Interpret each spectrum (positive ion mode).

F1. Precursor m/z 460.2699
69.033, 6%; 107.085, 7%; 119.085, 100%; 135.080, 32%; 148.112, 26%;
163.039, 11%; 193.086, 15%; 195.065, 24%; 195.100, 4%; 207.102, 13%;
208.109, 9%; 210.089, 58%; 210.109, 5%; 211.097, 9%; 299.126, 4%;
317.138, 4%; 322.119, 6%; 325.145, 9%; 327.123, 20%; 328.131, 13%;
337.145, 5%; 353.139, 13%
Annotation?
Tentative formulas, best first: C26H38NO6+ 0.74. Under C26H38NO6+: assigned ions: 317.138 C18H21O5+, 211.097 C11H15O4+, 207.102 C12H15O3+, 195.065 C10H11O4+, 193.086 C11H13O3+, 163.039 C9H7O3+, 148.112 C10H14N+, 135.080 C9H11O+, 119.085 C9H11+, 107.085 C8H11+, 69.033 C4H5O+. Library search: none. Retention 10.3 min.

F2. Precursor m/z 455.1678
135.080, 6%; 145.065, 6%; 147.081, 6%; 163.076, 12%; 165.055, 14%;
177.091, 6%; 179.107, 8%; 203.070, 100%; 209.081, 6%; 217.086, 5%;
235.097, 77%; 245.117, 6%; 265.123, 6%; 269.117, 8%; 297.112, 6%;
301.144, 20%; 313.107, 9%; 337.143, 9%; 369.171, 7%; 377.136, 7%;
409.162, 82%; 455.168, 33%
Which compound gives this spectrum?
Best ion formula, uncertain: C23H28NaO8+. Estimated probability 0.68. Retention 10.4 min.
Peaks: 135.080 C9H11O+; 145.065 C10H9O+; 147.081 C10H11O+; 163.076 C10H11O2+; 165.055 C9H9O3+; 177.091 C11H13O2+; 179.107 C11H15O2+; 203.070 C12H11O3+; 209.081 C11H13O4+; 217.086 C13H13O3+; 235.097 C13H15O4+; 245.117 C15H17O3+; 265.123 C18H17O2+; 269.117 C17H17O3+; 297.112 C18H17O4+; 301.144 C18H21O4+; 313.107 C18H17O5+; 337.143 C21H21O4+; 377.136 C21H22NaO5+ loss of C2H6O3; 409.162 C22H26NaO6+ loss of CH2O2; 455.168 precursor

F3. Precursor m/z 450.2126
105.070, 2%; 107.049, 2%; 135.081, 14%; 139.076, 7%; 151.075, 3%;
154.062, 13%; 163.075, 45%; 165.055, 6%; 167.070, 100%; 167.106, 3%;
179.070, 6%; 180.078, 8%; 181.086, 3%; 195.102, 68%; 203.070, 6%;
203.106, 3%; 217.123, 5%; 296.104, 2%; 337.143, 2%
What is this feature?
Best ion formula, uncertain: C23H32NO8+. Estimated probability 0.88. Retention 10.4 min.
Peaks: 135.081 C9H11O+; 139.076 C8H11O2+; 154.062 C8H10O3+•; 163.075 C10H11O2+; 165.055 C9H9O3+; 167.070 C9H11O3+; 179.070 C10H11O3+; 195.102 C11H15O3+; 203.070 C12H11O3+; 217.123 C14H17O2+

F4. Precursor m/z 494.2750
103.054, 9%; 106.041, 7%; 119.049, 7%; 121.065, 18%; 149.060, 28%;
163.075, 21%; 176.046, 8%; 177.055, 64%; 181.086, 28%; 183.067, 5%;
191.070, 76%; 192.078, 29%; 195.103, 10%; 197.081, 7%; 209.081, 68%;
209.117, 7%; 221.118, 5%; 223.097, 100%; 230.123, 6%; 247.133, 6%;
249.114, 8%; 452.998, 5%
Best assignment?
Best ion formula, uncertain: C26H40NO8+. This ion alone may not settle the call. Estimated probability 0.66. Retention 10.4 min.
Peaks: 103.054 C8H7+; 119.049 C8H7O+; 121.065 C8H9O+; 149.060 C9H9O2+; 163.075 C10H11O2+; 177.055 C10H9O3+; 181.086 C10H13O3+; 191.070 C11H11O3+; 192.078 C11H12O3+•; 197.081 C10H13O4+; 209.081 C11H13O4+; 209.117 C12H17O3+; 223.097 C12H15O4+; 247.133 C15H19O3+

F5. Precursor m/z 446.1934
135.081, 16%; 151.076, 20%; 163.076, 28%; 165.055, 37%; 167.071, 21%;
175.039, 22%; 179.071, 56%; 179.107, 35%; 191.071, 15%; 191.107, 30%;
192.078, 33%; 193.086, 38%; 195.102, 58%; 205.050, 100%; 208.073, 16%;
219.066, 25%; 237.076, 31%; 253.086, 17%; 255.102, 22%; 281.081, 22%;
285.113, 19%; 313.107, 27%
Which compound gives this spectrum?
By mass alone: 167.071 C9H11O3+, 151.076 C9H11O2+, 135.081 C9H11O+. Tentative formulas, best first: C20H33NO8P+ 0.10. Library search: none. Retention 10.5 min.

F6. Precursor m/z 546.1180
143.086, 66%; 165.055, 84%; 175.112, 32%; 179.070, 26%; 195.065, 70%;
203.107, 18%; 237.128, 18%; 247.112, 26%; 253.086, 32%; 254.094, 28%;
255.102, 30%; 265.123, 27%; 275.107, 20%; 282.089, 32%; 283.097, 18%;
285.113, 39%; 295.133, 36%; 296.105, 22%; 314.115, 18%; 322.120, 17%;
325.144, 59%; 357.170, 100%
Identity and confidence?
By mass alone: 143.086 C11H11+. Formula: undetermined. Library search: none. Retention 10.5 min.

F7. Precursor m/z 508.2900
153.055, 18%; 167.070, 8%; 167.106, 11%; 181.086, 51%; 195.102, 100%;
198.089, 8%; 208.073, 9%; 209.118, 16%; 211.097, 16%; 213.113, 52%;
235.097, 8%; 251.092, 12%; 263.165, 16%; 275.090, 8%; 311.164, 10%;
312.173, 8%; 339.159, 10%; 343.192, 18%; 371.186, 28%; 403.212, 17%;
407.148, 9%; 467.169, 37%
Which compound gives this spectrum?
Best ion formula, uncertain: C27H42NO8+. This spectrum alone may not be enough to confirm it. Estimated probability 0.56. Retention 10.5 min.
Peaks: 153.055 C8H9O3+; 167.070 C9H11O3+; 167.106 C10H15O2+; 181.086 C10H13O3+; 195.102 C11H15O3+; 209.118 C12H17O3+; 211.097 C11H15O4+; 213.113 C11H17O4+; 235.097 C13H15O4+; 251.092 C13H15O5+; 263.165 C16H23O3+; 403.212 C23H31O6+

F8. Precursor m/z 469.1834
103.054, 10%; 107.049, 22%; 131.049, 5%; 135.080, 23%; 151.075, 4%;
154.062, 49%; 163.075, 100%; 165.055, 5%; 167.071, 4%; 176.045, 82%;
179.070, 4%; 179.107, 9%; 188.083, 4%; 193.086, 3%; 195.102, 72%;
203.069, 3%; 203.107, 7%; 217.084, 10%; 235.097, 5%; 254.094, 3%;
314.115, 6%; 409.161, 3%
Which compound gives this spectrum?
Best ion formula, uncertain: C24H30NaO8+. Estimated probability 0.79. Retention 10.5 min.
Peaks: 103.054 C8H7+; 107.049 C7H7O+; 131.049 C9H7O+; 135.080 C9H11O+; 154.062 C8H10O3+•; 163.075 C10H11O2+; 165.055 C9H9O3+; 176.045 C8H9NaO3+•; 179.107 C11H15O2+; 195.102 C11H15O3+; 203.107 C13H15O2+; 217.084 C11H14NaO3+; 235.097 C13H15O4+

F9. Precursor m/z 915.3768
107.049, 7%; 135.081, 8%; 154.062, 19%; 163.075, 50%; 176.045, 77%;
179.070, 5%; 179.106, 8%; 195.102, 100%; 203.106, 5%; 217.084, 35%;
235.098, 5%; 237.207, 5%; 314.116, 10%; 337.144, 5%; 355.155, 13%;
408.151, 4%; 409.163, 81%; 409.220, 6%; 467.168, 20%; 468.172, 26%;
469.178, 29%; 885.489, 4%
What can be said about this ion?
By mass alone: 135.081 C9H11O+, 107.049 C7H7O+. Formula: undetermined. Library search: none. Retention 10.5 min.

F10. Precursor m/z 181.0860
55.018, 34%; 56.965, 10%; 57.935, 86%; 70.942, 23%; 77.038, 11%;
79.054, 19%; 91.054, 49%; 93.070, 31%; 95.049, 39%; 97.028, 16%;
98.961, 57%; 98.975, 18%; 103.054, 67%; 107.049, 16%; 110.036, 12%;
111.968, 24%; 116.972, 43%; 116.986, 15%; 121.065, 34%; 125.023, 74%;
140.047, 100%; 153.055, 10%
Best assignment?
Ion C10H13O3+, likely [M+H]+ of C10H12O3; structure open. Class: Phenols. Estimated probability 0.81. Retention 10.5 min.
Peaks: 55.018 C3H3O+; 77.038 C6H5+; 79.054 C6H7+; 91.054 C7H7+ loss of C3H6O3; 93.070 C7H9+ loss of C3H4O3; 95.049 C6H7O+ loss of C4H6O2; 97.028 C5H5O2+ loss of C5H8O; 103.054 C8H7+ loss of C2H6O3; 107.049 C7H7O+ loss of C3H6O2; 110.036 C6H6O2+•; 121.065 C8H9O+ loss of C2H4O2; 125.023 C6H5O3+ loss of C4H8; 140.047 C7H8O3+•; 153.055 C8H9O3+ loss of C2H4

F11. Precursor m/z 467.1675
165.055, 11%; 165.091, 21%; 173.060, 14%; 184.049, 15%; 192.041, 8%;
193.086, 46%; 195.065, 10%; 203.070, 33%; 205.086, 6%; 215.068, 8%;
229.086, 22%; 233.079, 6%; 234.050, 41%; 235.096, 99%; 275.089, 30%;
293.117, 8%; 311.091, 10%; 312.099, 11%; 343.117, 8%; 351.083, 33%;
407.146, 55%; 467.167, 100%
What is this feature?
Best ion formula, uncertain: C24H28NaO8+. Estimated probability 0.67. Retention 10.5 min.
Peaks: 165.055 C9H9O3+; 165.091 C10H13O2+; 173.060 C11H9O2+; 184.049 C10H9NaO2+•; 193.086 C11H13O3+; 195.065 C10H11O4+; 203.070 C12H11O3+; 205.086 C12H13O3+; 215.068 C11H12NaO3+; 229.086 C14H13O3+; 233.079 C11H14NaO4+; 234.050 C10H11NaO5+•; 235.096 C13H15O4+; 275.089 C13H16NaO5+; 293.117 C19H17O3+; 311.091 C18H15O5+; 312.099 C18H16O5+•; 343.117 C19H19O6+; 351.083 C18H16NaO6+; 407.146 C22H24NaO6+ loss of C2H4O2; 467.167 precursor
Structure candidates for C24H28O8 [M+Na]+, most likely first: C=CCc1cc(OC)c(OC(C)C(OC(C)=O)c2cc(OC)c3c(c2)OCO3)c(OC)c1 (6%); C=CCc1cc(OC)c(OC(C)C(OC(C)=O)c2ccc(OC(C)=O)c(O)c2)c(OC)c1 (in silico) (4%); 5-Acetoxymatairesinol dimethyl ether, COc1ccc(CC2C(=O)OCC2C(OC(C)=O)c2ccc(OC)c(OC)c2)cc1OC (3%); none of these (87%)

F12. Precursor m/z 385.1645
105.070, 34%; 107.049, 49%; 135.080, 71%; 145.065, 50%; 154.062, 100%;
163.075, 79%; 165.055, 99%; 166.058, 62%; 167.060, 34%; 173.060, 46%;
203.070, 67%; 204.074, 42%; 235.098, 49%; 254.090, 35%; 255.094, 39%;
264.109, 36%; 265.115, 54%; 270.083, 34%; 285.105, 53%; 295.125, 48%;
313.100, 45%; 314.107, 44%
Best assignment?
Best ion formula, uncertain: C22H25O6+. Retention 10.5 min.

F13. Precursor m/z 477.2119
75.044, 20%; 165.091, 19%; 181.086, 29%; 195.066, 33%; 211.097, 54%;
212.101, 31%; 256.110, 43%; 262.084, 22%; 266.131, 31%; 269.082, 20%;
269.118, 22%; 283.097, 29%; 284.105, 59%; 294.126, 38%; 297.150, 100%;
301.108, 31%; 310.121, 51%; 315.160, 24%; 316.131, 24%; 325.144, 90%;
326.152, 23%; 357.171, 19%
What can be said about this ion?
Best ion formula, uncertain: C25H33O9+. Estimated probability 0.83. Retention 10.5 min.
Peaks: 75.044 C3H7O2+; 165.091 C10H13O2+; 181.086 C10H13O3+; 195.066 C10H11O4+; 211.097 C11H15O4+; 256.110 C16H16O3+•; 262.084 C14H14O5+•; 266.131 C18H18O2+•; 269.082 C16H13O4+; 301.108 C17H17O5+; 315.160 C19H23O4+; 316.131 C18H20O5+•; 325.144 C20H21O4+; 326.152 C20H22O4+•

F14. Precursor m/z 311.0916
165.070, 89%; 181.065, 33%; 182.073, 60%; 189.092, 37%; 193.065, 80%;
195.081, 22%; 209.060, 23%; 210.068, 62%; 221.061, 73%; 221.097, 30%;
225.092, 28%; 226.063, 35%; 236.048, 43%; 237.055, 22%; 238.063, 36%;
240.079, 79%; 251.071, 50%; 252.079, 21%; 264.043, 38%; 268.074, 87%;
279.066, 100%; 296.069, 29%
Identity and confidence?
The ion is C18H15O5+. Retention 10.5 min.

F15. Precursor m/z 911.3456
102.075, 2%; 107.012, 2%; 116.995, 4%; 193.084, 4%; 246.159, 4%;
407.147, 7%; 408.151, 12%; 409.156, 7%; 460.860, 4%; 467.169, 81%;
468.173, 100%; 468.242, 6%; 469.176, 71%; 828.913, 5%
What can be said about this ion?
Best ion formula, uncertain: C48H56NaO16+. Estimated probability 0.73. Retention 10.5 min.
Peaks: 407.147 C22H24NaO6+; 408.151 C31H20O+•; 409.156 C29H22NaO+; 467.169 C26H27O8+; 468.173 C33H24O3+•

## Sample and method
Species: Piper
MS platform: Orbitrap ID-X
Preparation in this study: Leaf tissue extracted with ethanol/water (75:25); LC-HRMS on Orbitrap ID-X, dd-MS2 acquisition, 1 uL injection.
Sample: material: leaf; extract: ethanol/water 75:25; method: LC-HRMS Orbitrap ID-X, dd-MS2, 1 uL injection
Title: Piper Plants LC-HRMS Screening
